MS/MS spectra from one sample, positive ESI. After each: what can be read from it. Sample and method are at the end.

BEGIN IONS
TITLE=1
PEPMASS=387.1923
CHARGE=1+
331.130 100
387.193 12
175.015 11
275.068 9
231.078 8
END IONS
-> Losses from the precursor: C4H8 to 331.130. Ranked ion formulas (unconfirmed): C19H32O6P+ (100% of fragment height). RT 238 s.

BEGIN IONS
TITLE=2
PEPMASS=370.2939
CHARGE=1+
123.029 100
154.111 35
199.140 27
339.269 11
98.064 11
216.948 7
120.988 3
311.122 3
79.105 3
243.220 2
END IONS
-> Tentative composition C21H40NO4+. This scan alone may not settle the call. Much of the strong signal is not assigned to this ion. RT 257 s.

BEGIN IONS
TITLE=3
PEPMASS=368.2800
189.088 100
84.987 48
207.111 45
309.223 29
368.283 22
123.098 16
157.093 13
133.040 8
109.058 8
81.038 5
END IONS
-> Tentative composition C21H38NO4+. This scan alone may not settle the call. Much of the strong signal is not assigned to this ion. RT 243 s.

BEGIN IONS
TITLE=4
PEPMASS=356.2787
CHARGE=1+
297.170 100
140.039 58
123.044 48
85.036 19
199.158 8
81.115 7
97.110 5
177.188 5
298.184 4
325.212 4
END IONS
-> Tentative composition C20H38NO4+. This scan alone may not settle the call. Much of the strong signal is not assigned to this ion. RT 250 s.

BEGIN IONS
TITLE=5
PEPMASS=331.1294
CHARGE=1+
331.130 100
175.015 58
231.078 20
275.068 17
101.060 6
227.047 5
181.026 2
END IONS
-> Tentative composition C15H24O6P+. (p = 0.50). RT 271 s.
Fragment ions: 331.130: precursor | 275.068: C11H16O6P+ loss of C4H8 | 231.078: C10H16O4P+ | 227.047: C10H12O4P+ | 175.015: C6H8O4P+ | 101.060: C5H9O2+
Structure candidates for C15H23O6P [M+H]+, most likely first: CCCCOP(=O)(OCC1(CO)COC1)Oc1ccccc1 (in silico) 15% | other 85%

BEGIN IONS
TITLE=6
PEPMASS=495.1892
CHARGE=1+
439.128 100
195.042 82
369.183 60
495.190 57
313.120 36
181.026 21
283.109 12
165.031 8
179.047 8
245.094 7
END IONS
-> Losses from the precursor: C4H8 to 439.128. Ranked ion formulas (unconfirmed): C21H37O9P2+ (97% of fragment height). The first would be C21H36O9P2 as [M+H]+. Assuming C21H37O9P2+: main product ions: 439.128 C17H29O9P2+, 369.183 C19H30O5P+, 313.120 C15H22O5P+, 283.109 C14H20O4P+, 245.094 C11H18O4P+, 195.042 C6H12O5P+, 181.026 C5H10O5P+, 179.047 C6H12O4P+, 165.031 C5H10O4P+. RT 269 s.

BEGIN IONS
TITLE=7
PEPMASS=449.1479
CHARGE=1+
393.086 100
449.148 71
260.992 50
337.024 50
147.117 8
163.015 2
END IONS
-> Losses from the precursor: C4H8 to 393.086. Small ions: 147.117 C11H15+. Ranked ion formulas (unconfirmed): C19H31O8P2+ (100% of fragment height). RT 297 s.

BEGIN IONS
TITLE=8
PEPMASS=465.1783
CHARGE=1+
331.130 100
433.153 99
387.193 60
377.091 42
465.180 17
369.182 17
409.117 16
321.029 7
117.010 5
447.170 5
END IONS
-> Losses from the precursor: CH4O to 433.153, C4H8 to 409.117. Ranked ion formulas (unconfirmed): C20H35O8P2+ (100% of fragment height). The first would be C20H34O8P2 as [M+H]+. Assuming C20H35O8P2+: peaks explained: 447.170 C20H33O7P2+, 433.153 C19H31O7P2+, 409.117 C16H27O8P2+, 377.091 C15H23O7P2+, 369.182 C19H30O5P+, 321.029 C11H15O7P2+. RT 254 s.

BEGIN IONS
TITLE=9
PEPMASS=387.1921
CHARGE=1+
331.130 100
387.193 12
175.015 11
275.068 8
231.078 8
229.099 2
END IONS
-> Losses from the precursor: C4H8 to 331.130. Ranked ion formulas (unconfirmed): C19H32O6P+ (100% of fragment height). RT 294 s.

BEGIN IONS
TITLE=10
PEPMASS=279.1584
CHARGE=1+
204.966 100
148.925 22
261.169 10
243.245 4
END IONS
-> Tentative composition C16H23O4+. This scan alone may not settle the call. Much of the strong signal is not assigned to this ion. RT 252 s.

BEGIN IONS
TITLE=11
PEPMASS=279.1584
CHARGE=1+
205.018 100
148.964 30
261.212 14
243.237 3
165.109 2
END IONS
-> Ion formula C16H23O4+; adduct and structure open. This scan alone may not settle the call. Much of the strong signal is not assigned to this ion. RT 284 s.

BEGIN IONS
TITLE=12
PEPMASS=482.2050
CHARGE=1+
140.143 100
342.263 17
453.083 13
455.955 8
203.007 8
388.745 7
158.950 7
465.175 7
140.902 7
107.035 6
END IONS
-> Small ions: 140.143 C9H18N+, 107.035 C4H3N4+. RT 259 s.

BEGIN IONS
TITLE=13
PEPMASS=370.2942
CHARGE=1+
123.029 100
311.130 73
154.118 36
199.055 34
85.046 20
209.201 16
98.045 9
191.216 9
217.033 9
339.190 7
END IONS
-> Tentative composition C21H40NO4+. This scan alone may not settle the call. Much of the strong signal is not assigned to this ion. RT 307 s.

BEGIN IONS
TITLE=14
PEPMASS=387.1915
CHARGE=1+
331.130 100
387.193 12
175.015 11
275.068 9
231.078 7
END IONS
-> Losses from the precursor: C4H8 to 331.130. Ranked ion formulas (unconfirmed): C19H32O6P+ (100% of fragment height); C24H28NaO3+ (100% of fragment height). The first would be C19H31O6P as [M+H]+. Assuming C19H32O6P+: main product ions: 331.130 C15H24O6P+, 275.068 C11H16O6P+, 231.078 C10H16O4P+, 175.015 C6H8O4P+. RT 273 s.

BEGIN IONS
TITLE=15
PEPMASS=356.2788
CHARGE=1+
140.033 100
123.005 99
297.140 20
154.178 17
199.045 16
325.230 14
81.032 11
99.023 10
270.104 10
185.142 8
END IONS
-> Tentative composition C20H38NO4+. This scan alone may not settle the call. Much of the strong signal is not assigned to this ion. RT 305 s.

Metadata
Organism or sample type: Homo sapiens
MS platform: LTQ Velos ETD
Study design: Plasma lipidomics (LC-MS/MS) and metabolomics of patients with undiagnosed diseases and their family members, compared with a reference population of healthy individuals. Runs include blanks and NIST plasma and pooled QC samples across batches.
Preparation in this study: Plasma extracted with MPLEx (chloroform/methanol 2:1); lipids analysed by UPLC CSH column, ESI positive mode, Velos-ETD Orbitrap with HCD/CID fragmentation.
Material: blood plasma
Method: LC-MS/MS lipidomics, positive mode
Clinical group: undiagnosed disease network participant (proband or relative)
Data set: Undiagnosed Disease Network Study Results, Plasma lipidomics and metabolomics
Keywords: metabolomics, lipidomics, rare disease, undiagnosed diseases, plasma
